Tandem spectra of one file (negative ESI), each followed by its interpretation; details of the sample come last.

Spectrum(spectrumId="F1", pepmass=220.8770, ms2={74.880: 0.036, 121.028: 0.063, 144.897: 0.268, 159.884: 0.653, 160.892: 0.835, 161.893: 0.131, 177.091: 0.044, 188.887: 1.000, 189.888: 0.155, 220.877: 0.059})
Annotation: Likely inorganic or metal-containing ion. tR 16.6 min. CE 21.5.

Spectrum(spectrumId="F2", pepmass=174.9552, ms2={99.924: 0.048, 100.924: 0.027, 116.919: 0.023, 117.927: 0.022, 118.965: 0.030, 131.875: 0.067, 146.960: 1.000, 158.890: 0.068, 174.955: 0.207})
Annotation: Likely inorganic or metal-containing ion. tR 16.7 min. CE 21.5.

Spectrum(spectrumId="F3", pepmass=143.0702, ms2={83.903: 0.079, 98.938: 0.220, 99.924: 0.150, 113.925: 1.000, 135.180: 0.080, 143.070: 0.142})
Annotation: Likely inorganic or metal-containing ion. A better scan would help confirm this. The spectrum may be mixed. tR 16.6 min. CE 21.5.

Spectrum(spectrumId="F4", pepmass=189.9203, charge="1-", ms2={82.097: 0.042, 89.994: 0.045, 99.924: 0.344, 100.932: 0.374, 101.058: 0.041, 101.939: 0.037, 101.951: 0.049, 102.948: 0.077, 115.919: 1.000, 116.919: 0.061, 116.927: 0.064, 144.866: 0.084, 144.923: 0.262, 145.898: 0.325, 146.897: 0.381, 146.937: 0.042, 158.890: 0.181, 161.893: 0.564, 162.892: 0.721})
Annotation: Likely inorganic or metal-containing ion. tR 16.6 min. CE 21.5.

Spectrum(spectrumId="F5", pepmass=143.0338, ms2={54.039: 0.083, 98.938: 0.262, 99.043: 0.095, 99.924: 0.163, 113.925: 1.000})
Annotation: Likely inorganic or metal-containing ion. The spectrum may be mixed. tR 16.6 min. CE 21.5.

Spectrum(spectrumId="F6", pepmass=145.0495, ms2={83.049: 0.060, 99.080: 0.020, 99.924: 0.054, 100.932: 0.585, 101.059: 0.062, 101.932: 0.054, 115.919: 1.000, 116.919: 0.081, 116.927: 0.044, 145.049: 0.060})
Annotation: Likely inorganic or metal-containing ion. The spectrum may be mixed. tR 16.6 min. CE 21.5.

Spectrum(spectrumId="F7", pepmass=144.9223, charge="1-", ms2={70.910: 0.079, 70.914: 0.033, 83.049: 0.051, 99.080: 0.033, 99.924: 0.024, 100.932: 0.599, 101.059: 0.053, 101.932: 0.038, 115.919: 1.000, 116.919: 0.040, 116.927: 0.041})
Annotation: Likely inorganic or metal-containing ion. tR 16.6 min. CE 21.5.

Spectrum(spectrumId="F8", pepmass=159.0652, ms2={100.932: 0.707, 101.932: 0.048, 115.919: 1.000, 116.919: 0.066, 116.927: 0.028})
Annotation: Likely inorganic or metal-containing ion. The spectrum may be mixed. tR 16.6 min. CE 21.5.

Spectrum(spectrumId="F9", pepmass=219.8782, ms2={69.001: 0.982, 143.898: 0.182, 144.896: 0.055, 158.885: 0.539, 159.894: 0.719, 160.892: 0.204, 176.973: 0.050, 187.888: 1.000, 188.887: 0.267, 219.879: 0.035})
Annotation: Likely inorganic or metal-containing ion. tR 16.6 min. CE 21.5.

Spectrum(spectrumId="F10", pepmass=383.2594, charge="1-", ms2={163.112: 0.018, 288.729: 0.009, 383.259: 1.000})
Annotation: Ion formula C25H35O3-; adduct and structure open. A better scan would help confirm this. tR 16.6 min. CE 21.5.

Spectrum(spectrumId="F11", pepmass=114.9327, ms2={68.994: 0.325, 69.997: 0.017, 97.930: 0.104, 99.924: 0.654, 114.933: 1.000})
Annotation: Likely inorganic or metal-containing ion. A better scan would help confirm this. tR 16.7 min. CE 21.5.

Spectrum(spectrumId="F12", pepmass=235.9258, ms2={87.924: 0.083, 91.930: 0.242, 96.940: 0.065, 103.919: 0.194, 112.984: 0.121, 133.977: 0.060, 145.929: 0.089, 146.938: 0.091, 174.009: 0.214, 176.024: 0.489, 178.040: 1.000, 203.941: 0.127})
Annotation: Likely inorganic or metal-containing ion. tR 16.7 min. CE 21.5.

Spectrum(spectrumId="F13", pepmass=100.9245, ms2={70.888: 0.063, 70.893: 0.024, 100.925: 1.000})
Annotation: Likely inorganic or metal-containing ion. A better scan would help confirm this. The spectrum may be mixed. tR 16.7 min. CE 21.5.

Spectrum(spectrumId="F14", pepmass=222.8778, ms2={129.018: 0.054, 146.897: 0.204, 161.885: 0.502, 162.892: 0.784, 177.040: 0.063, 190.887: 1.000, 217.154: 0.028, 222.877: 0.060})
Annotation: Likely inorganic or metal-containing ion. tR 16.6 min. CE 21.5.

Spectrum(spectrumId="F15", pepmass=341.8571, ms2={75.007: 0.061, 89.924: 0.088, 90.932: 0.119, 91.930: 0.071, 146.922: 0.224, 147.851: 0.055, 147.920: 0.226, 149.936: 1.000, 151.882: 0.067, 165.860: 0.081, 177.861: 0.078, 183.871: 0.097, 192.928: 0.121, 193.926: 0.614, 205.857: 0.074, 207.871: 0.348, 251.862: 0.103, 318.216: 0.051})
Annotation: Likely inorganic or metal-containing ion. tR 16.6 min. CE 21.5.

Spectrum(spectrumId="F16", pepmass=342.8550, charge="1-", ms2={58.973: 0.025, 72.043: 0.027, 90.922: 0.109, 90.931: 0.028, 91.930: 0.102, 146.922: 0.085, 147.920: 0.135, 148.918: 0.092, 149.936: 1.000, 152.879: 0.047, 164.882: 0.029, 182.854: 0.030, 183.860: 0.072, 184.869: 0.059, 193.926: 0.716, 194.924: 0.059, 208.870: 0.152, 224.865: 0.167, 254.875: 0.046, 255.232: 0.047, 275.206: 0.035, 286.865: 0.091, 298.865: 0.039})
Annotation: Likely inorganic or metal-containing ion. tR 16.6 min. CE 21.5.

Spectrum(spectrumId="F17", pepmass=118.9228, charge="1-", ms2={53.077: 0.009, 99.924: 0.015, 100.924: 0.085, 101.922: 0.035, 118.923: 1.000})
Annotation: Likely inorganic or metal-containing ion. The spectrum may be mixed. tR 16.6 min. CE 21.5.

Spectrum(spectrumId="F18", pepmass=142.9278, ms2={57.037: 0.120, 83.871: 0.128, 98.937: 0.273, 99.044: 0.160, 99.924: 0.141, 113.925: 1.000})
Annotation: Likely inorganic or metal-containing ion. tR 16.7 min. CE 21.5.

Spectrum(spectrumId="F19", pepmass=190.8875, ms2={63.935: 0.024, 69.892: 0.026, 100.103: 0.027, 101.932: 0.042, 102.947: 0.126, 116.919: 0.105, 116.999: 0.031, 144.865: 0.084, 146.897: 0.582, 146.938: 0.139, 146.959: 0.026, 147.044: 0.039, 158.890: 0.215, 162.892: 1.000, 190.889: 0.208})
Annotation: Likely inorganic or metal-containing ion. The spectrum may be mixed. tR 16.6 min. CE 21.5.

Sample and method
Species: Solanum lycopersicum
Acquired on: Thermo Q Exactive Plus Orbitrap
Strain: Moneymaker
Treatment: hypoxia (48 h waterlogging)
Method: C30 reversed phase, negative mode
Material: roots
Extract: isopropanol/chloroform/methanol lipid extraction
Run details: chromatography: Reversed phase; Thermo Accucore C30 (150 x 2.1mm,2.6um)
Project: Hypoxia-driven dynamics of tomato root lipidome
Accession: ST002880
